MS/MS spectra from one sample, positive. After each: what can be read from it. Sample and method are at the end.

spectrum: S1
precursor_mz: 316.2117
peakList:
  - [102.0924, 53, "C5H12NO+"]
  - [103.0917, 4]
  - [115.0381, 7]
  - [123.1159, 10]
  - [124.1242, 3]
  - [128.1082, 5, "C7H14NO+"]
  - [184.1668, 4]
  - [268.0943, 2]
  - [314.1773, 3]
  - [316.2113, 100, "precursor"]
Annotation: Best ion formula, uncertain: C16H30NO5+. This scan alone may not settle the call. RT = 139 s

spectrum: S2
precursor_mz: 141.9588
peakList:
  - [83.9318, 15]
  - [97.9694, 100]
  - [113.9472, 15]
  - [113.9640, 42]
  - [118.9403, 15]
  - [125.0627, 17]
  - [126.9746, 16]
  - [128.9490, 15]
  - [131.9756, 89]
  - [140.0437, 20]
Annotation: Likely inorganic or metal-containing ion. RT = 72 s

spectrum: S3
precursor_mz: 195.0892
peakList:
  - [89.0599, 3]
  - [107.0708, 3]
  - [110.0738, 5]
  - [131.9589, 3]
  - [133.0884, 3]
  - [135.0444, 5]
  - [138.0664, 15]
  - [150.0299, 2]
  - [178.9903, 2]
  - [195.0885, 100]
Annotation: Small ions: 150.0299 C6H4N3O2+, 138.0664 C6H8N3O+, 89.0599 C4H9O2+. Often a marker: 89.0599 (polyethylene glycol unit); isomers are possible. No formula scored well. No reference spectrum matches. RT = 136 s

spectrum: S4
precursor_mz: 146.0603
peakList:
  - [91.0558, 9]
  - [117.0565, 11, "C8H7N+•"]
  - [118.0652, 81, "C8H8N+ loss of CO"]
  - [119.0687, 4]
  - [146.0605, 100, "precursor"]
Annotation: Composition C9H8NO+; not identified further. This scan alone may not settle the call. RT = 160 s

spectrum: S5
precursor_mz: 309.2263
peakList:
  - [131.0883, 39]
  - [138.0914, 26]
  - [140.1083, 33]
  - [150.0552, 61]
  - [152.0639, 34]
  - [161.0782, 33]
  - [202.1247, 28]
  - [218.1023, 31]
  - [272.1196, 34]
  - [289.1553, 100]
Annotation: No formula scored well. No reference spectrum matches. RT = 165 s

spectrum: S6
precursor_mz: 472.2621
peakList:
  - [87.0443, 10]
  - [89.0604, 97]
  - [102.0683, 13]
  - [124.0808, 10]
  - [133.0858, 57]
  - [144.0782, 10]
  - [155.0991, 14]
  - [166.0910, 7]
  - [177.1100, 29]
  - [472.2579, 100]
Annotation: Small ions: 133.0858 C6H13O3+, 89.0604 C4H9O2+, 87.0443 C4H7O2+. Often a marker: 133.0858 (polyethylene glycol unit), 89.0604 (polyethylene glycol unit); isomers are possible. No formula scored well. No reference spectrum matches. RT = 165 s

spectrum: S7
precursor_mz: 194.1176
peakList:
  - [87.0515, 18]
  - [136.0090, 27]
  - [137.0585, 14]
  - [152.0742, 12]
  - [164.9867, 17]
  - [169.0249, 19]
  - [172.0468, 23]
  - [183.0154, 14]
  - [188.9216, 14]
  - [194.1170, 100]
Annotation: Best ion formula, uncertain: C11H16NO2+. Much of the strong signal is not assigned to this ion. RT = 92 s

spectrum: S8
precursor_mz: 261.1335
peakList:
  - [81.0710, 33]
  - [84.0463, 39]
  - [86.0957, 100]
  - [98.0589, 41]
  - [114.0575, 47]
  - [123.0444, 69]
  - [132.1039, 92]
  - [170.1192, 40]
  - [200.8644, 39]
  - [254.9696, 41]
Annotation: Mass differences fit C6H12O6 to 81.0710. No formula scored well. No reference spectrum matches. RT = 41 s

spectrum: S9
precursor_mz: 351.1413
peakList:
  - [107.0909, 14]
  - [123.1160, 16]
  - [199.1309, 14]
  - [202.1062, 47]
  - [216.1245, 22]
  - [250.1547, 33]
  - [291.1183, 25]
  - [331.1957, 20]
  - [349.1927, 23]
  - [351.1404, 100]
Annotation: No formula scored well. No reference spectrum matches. RT = 176 s

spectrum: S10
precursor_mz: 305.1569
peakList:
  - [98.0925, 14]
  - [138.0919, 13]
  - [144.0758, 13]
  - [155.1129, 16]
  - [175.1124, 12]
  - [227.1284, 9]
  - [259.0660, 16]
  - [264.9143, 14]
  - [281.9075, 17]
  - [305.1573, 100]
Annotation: Best ion formula, uncertain: C12H26NaO7+. This ion alone may not settle the call. RT = 115 s

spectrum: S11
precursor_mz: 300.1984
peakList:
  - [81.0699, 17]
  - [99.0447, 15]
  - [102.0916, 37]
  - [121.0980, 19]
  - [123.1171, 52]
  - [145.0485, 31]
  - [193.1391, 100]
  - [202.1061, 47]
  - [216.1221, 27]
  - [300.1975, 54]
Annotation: Small ions: 123.1171 C9H15+, 102.0916 C5H12NO+, 99.0447 C5H7O2+, 81.0699 C6H9+. No formula scored well. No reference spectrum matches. RT = 174 s

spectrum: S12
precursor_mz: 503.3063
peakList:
  - [87.0458, 5]
  - [89.0604, 100, "C4H9O2+"]
  - [133.0856, 100, "C6H13O3+"]
  - [177.1136, 26]
  - [221.1382, 11, "C10H21O5+"]
  - [239.1516, 5]
  - [265.1031, 21]
  - [265.1551, 4]
  - [327.2075, 4]
  - [503.3093, 5, "precursor"]
Annotation: Best ion formula, uncertain: C22H47O12+. This ion alone may not settle the call. RT = 149 s

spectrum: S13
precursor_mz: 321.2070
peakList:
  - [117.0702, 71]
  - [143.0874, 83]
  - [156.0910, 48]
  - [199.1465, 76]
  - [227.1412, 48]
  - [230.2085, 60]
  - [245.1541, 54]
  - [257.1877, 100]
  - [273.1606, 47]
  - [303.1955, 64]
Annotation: Small ions: 117.0702 C9H9+. No formula scored well. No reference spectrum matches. RT = 178 s

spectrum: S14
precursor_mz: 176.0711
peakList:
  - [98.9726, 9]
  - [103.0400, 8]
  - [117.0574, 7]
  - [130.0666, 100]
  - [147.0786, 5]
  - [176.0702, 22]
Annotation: Best ion formula, uncertain: C10H10NO2+. RT = 163 s

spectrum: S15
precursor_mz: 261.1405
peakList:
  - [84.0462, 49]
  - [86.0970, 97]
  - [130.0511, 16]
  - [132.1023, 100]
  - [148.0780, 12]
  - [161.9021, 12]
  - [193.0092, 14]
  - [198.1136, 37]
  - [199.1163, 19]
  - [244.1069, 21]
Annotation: Small ions: 86.0970 C5H12N+. Often a marker: 86.0970 (leucine or isoleucine immonium); isomers are possible. No formula scored well. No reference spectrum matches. RT = 61 s

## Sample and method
Species: Homo sapiens
Mass spectrometer: maXis
Preparation in this study: Fecal samples extracted with ethanol; C18 reversed-phase UPLC on a Bruker maXis Impact, positive-mode LC-MS/MS.
Study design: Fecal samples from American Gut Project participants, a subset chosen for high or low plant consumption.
Material: feces
Method: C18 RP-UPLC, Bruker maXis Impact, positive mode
Extract: ethanol
Dataset: AGP high/low plant consumption subset
Accession: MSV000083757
